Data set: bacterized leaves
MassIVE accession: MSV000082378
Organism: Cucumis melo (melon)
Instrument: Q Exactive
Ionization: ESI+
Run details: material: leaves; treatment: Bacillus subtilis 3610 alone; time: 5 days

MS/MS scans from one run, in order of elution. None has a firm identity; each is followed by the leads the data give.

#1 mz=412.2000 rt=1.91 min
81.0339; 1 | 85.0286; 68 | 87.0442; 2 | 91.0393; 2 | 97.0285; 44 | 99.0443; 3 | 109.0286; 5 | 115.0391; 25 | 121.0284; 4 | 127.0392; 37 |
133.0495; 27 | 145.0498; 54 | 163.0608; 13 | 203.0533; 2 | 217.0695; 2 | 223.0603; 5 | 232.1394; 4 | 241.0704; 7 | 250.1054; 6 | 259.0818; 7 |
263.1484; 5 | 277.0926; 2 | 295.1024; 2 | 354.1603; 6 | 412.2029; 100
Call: Small ions: 127.0392 C6H7O3+, 115.0391 C5H7O3+, 85.0286 C4H5O2+.

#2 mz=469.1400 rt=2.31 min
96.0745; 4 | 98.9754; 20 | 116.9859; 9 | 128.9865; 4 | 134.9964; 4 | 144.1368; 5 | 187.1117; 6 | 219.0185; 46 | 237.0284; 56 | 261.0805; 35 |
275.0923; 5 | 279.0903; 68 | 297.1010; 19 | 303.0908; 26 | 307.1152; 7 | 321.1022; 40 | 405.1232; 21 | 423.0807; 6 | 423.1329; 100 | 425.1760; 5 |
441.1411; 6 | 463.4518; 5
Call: Mass differences fit CH2O2 to 423.1329, CH2O2 + H2O to 405.1232. Ranked ion formulas (unconfirmed): C19H25N4O8S+, score 0.09.

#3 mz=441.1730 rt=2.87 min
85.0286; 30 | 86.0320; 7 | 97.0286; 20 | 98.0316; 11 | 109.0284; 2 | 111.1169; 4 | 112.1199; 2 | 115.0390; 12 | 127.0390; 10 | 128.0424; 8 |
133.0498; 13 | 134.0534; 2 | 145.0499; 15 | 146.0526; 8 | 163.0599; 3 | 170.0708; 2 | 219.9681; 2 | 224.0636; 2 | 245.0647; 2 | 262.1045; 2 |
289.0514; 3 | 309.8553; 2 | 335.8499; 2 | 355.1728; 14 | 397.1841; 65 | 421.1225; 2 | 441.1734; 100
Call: Mass differences fit CO2 to 397.1841, C3H2O3 to 355.1728. Small ions: 115.0390 C5H7O3+, 111.1169 C8H15+, 85.0286 C4H5O2+.

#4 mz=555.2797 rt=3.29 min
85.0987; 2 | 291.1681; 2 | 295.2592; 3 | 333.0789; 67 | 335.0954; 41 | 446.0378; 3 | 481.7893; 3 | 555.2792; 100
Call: Tentative composition C26H44NaO11+.
Annotated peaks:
- 333.0789: C11H18NaO10+
- 335.0954: C11H20NaO10+
- 555.2792: precursor

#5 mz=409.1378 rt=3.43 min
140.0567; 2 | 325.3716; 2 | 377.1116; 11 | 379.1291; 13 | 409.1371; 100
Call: Likely formula C20H22N2O6 ([M+Na]+, ion C20H22N2NaO6+). This scan alone may not settle the call.
Annotated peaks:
- 377.1116: C19H18N2NaO5+
- 379.1291: C19H20N2NaO5+
- 409.1371: precursor

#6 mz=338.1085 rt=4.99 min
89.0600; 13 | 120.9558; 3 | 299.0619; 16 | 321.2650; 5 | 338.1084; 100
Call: Reads as siloxane background ion. This scan alone may not settle the call.

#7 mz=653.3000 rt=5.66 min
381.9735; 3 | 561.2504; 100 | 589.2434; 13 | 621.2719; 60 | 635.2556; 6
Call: Likely formula C37H40N4O7 ([M+H]+, ion C37H41N4O7+). Likely class: Tetrapyrroles and derivatives. This scan alone may not settle the call.
Annotated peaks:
- 561.2504: C34H33N4O4+
- 589.2434: C35H33N4O5+
- 621.2719: C36H37N4O6+
Candidates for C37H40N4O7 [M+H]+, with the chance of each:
- 12% C=Cc1c2[nH]c(c1C)C=C1N=C(C(=C(O)C(=O)OC)C3=NC(=CC4=NC(=C2)C(C)=C4CC)C(C)=C3C(=O)OC)C(CCC(=O)OC)C1C
- 6% C=Cc1c(C)c2cc3nc(c4c5nc(cc6[nH]c(cc1[nH]2)c(C)c6CC)C(C)=C5C(=O)OC4(OC)C(=O)OC)C(CCC(=O)OC)C3C
- 82% not listed

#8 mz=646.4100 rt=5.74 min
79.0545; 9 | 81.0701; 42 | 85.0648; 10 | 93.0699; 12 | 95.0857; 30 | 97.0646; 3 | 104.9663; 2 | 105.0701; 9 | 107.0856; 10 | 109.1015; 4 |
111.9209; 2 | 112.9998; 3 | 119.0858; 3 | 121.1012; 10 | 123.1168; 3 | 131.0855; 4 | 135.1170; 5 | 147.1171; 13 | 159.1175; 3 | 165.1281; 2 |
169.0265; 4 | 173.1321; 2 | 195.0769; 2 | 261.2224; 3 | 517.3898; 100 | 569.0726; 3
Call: Small ions: 147.1171 C11H15+, 135.1170 C10H15+, 121.1012 C9H13+, 107.0856 C8H11+, 105.0701 C8H9+, 95.0857 C7H11+, 93.0699 C7H9+, 81.0701 C6H9+, 79.0545 C6H7+. Ranked ion formulas (unconfirmed): C40H56NO6+, score 0.22.

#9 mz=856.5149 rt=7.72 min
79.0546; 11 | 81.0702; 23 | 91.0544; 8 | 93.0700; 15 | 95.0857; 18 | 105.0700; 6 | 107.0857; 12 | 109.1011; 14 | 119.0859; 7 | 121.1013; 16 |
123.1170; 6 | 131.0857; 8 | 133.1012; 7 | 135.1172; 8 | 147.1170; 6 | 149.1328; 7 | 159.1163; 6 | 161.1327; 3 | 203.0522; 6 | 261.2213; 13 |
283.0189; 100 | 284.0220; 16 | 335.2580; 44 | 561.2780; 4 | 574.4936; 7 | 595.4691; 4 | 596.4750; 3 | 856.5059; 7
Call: Small ions: 159.1163 C12H15+, 149.1328 C11H17+, 147.1170 C11H15+, 135.1172 C10H15+, 133.1012 C10H13+, 131.0857 C10H11+, 123.1170 C9H15+, 121.1013 C9H13+, 119.0859 C9H11+, 109.1011 C8H13+, 107.0857 C8H11+, 105.0700 C8H9+, 95.0857 C7H11+, 93.0700 C7H9+, 91.0544 C7H7+, 81.0702 C6H9+, 79.0546 C6H7+.
